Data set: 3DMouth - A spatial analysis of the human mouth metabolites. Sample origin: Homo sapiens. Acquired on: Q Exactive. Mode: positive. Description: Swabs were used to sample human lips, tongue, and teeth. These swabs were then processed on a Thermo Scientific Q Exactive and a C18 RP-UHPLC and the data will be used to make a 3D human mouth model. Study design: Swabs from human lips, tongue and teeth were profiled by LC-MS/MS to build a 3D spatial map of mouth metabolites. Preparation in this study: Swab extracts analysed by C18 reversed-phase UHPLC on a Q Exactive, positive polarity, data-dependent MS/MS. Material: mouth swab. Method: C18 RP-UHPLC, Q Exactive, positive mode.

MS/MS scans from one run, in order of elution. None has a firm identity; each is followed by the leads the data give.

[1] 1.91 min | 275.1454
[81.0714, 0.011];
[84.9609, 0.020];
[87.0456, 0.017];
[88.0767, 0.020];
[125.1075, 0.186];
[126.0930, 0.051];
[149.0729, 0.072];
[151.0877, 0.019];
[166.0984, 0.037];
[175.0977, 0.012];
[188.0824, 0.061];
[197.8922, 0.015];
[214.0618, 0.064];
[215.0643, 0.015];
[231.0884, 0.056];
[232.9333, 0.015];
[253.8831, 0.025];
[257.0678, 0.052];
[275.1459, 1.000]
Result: Ion formula probably C11H24NaO6+. Another ion of the same compound would help confirm this.

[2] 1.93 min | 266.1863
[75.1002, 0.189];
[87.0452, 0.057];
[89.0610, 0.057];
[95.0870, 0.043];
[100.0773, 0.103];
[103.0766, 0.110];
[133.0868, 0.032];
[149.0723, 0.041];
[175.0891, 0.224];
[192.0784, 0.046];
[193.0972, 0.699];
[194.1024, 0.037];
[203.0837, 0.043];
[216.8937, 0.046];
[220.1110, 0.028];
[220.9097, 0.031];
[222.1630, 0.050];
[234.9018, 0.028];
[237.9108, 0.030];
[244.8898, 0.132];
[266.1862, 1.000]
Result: Ion formula C14H24N3O2+; adduct and structure open. This scan alone may not settle the call. (p = 0.97).
Annotated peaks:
- 266.1862: precursor
- 193.0972: C10H13N2O2+ (C4H11N lost)
- 149.0723: C8H9N2O+
- 103.0766: C5H11O2+
- 100.0773: C5H10NO+
- 95.0870: C7H11+
- 87.0452: C4H7O2+

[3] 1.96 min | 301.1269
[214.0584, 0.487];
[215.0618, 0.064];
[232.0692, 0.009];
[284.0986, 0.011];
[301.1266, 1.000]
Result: Likely formula C13H18N4O3 ([M+Na]+, ion C13H18N4NaO3+). Another ion of the same compound would help confirm this. (p = 0.81).
Annotated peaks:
- 301.1266: precursor
- 214.0584: C9H9N3NaO2+ (C4H9NO lost)

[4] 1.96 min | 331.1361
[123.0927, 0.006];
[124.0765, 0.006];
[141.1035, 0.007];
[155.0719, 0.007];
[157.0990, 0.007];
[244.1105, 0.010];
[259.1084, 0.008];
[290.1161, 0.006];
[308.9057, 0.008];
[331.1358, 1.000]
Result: Ion formula C13H24NaO8+; adduct and structure open. Another ion of the same compound would help confirm this.

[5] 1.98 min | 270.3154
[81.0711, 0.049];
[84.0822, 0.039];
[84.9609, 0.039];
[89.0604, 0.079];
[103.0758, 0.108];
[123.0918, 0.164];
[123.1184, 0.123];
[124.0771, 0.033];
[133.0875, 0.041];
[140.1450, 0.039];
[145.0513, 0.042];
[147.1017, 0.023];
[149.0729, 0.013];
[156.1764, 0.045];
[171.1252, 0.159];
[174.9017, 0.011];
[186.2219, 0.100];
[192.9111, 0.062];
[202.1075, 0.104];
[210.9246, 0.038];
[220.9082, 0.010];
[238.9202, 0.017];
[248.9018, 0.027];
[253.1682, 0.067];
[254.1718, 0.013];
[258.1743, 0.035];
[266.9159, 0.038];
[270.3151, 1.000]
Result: Ion formula probably C18H40N+.

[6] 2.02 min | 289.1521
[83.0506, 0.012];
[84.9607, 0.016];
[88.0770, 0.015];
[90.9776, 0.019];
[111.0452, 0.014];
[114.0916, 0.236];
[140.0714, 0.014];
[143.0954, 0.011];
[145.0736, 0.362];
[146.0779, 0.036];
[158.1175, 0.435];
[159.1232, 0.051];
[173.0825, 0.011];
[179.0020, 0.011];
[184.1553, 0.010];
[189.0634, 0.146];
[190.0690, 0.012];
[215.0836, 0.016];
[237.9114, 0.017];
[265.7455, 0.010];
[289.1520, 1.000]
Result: Ion formula probably C14H22N2NaO3+. Another ion of the same compound would help confirm this. (p = 0.84).
Annotated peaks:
- 289.1520: precursor
- 189.0634: C8H10N2NaO2+
- 158.1175: C8H16NO2+
- 145.0736: C7H10N2Na+
- 114.0916: C6H12NO+

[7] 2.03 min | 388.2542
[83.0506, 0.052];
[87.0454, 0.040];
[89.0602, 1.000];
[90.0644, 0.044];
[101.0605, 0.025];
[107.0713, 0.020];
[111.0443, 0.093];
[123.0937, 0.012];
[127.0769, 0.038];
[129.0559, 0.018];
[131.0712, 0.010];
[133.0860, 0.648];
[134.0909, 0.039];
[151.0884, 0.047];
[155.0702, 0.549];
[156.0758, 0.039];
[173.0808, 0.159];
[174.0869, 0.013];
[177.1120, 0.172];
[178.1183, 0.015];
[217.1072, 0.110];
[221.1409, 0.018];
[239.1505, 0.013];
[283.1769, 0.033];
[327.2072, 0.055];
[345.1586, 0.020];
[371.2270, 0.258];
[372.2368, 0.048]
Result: Tentatively Octaethylene glycol, OCCOCCOCCOCCOCCOCCOCCOCCO (C16H34O9, [M+NH4]+). Likely class: Organooxygen compounds. (p = 0.54).
Annotated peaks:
- 371.2270: C16H35O9+ (NH3 lost)
- 177.1120: C8H17O4+
- 173.0808: C8H13O4+
- 111.0443: C6H7O2+
- 89.0602: C4H9O2+
- 83.0506: C5H7O+
Possible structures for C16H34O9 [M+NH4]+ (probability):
- 54% Octaethylene glycol, OCCOCCOCCOCCOCCOCCOCCOCCO
- 46% none of these

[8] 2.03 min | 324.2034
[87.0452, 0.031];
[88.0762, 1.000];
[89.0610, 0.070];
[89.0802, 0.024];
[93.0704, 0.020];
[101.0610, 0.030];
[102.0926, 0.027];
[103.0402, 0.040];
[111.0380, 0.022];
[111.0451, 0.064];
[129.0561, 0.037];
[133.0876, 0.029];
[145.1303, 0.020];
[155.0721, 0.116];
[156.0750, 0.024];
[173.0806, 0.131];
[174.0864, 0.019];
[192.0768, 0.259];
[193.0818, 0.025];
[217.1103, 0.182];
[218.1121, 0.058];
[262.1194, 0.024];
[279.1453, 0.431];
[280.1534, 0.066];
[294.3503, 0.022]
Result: Ion formula C14H30NO7+; adduct and structure open. This scan alone may not settle the call. (p = 0.90).
Annotated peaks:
- 279.1453: C12H23O7+ (C2H7N lost)
- 173.0806: C8H13O4+
- 111.0451: C6H7O2+
- 89.0610: C4H9O2+

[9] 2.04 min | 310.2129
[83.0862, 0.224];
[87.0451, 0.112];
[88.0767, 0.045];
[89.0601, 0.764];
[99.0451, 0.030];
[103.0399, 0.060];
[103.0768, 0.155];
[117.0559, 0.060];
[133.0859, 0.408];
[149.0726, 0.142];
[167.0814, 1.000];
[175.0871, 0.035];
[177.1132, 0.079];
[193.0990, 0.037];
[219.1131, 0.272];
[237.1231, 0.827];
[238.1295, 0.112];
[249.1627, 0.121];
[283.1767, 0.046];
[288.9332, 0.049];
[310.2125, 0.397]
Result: Small ions: 89.0601 C4H9O2+, 87.0451 C4H7O2+, 83.0862 C6H11+.

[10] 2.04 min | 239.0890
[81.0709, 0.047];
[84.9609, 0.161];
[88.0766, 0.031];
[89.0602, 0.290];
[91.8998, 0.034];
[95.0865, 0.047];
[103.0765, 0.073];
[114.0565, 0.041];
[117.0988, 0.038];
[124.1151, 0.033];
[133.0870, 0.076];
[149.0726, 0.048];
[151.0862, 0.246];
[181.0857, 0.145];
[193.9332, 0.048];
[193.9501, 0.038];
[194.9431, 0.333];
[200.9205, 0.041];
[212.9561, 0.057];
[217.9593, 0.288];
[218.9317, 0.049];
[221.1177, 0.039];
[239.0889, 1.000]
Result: Ion formula C10H16NaO5+; adduct and structure open. Another ion of the same compound would help confirm this.

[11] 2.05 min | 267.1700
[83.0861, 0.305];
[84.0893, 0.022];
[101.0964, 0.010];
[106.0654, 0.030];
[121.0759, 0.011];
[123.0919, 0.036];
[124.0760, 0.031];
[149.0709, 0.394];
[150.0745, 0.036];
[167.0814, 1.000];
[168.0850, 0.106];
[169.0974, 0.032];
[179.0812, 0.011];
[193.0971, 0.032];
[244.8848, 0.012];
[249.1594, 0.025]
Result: Ion formula probably C14H23N2O3+. (p = 0.86).
Annotated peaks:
- 167.0814: C8H11N2O2+
- 149.0709: C8H9N2O+
- 83.0861: C6H11+

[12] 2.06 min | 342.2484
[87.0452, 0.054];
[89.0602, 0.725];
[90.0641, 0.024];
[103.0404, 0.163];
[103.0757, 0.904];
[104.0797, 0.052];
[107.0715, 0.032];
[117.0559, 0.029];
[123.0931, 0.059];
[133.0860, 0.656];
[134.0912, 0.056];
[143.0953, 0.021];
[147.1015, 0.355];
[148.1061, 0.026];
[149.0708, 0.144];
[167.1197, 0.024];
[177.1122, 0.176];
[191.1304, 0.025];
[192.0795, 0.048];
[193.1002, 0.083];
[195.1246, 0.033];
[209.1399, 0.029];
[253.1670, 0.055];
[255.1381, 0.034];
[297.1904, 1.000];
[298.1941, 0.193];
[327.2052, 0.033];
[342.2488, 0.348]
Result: Likely formula C15H32O7 ([M+NH4]+, ion C15H36NO7+). This scan alone may not settle the call. (p = 0.76).
Annotated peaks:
- 342.2488: precursor
- 297.1904: C13H29O7+ (C2H7N lost)
- 253.1670: C11H25O6+ (C4H11NO lost)
- 177.1122: C8H17O4+
- 147.1015: C7H15O3+
- 103.0757: C5H11O2+
- 103.0404: C4H7O3+
- 89.0602: C4H9O2+
- 87.0452: C4H7O2+

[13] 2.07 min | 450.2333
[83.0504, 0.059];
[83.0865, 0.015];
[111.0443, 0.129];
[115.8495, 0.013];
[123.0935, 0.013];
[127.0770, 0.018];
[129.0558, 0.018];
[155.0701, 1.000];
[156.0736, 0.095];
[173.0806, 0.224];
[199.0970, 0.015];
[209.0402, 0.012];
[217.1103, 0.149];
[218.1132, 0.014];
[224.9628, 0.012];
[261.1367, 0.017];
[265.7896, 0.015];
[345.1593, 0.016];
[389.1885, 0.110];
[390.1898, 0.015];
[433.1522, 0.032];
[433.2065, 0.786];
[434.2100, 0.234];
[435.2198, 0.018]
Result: [M+NH4]+ of C20H32O10, probably 1,4,7,14,17,20-hexaoxacyclohexacosane-8,13,21,26-tetrone, O=C1CCCCC(=O)OCCOCCOC(=O)CCCCC(=O)OCCOCCO1. Likely class: Carboxylic acids and derivatives. (p = 0.73).
Annotated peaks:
- 433.2065: C20H33O10+ (NH3 lost)
- 173.0806: C8H13O4+
- 111.0443: C6H7O2+
- 83.0504: C5H7O+
Possible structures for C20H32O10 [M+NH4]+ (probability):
- 73% 1,4,7,14,17,20-hexaoxacyclohexacosane-8,13,21,26-tetrone, O=C1CCCCC(=O)OCCOCCOC(=O)CCCCC(=O)OCCOCCO1
- 27% none of these

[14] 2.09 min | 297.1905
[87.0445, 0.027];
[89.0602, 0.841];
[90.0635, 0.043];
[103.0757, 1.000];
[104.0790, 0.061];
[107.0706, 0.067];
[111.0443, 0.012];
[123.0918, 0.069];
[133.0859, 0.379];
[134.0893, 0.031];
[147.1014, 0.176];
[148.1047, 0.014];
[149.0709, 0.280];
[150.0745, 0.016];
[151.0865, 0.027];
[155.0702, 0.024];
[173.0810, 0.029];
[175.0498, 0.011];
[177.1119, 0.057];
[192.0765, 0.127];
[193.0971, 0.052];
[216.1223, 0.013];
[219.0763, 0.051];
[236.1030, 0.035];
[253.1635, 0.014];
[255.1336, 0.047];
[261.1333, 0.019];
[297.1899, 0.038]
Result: [M+H]+ of C13H28O7; a weak lead is hexaethylene glycol monomethyl ether, COCCOCCOCCOCCOCCOCCO or something close to it. Likely class: Organooxygen compounds. (p = 0.52).
Annotated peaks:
- 297.1899: precursor
- 177.1119: C8H17O4+
- 147.1014: C7H15O3+
- 107.0706: C4H11O3+
- 103.0757: C5H11O2+
- 89.0602: C4H9O2+
Possible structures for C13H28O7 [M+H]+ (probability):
- 45% hexaethylene glycol monomethyl ether, COCCOCCOCCOCCOCCOCCO
- 55% none of these

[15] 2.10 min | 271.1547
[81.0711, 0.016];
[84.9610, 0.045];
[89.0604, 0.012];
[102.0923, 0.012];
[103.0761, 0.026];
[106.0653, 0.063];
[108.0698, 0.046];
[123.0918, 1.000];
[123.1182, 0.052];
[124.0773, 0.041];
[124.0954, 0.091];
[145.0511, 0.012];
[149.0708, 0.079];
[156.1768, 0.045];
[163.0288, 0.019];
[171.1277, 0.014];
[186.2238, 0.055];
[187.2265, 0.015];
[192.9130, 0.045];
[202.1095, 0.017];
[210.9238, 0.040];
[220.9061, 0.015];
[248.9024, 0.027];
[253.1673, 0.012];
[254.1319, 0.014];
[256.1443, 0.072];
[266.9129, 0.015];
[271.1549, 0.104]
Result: Ion formula probably C15H19N4O+. (p = 0.54).
Annotated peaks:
- 271.1549: precursor
- 149.0708: C8H9N2O+
- 124.0773: C7H10NO+
- 123.1182: C9H15+
- 123.0918: C7H11N2+
- 106.0653: C7H8N+
Possible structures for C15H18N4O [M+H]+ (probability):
- 23% 1,3-bis(5-amino-2-methylphenyl)urea, Cc1ccc(N)cc1NC(=O)Nc1cc(N)ccc1C
- 7% 1,3-bis(3-amino-4-methylphenyl)urea, Cc1ccc(NC(=O)Nc2ccc(C)c(N)c2)cc1N
- 70% none of these
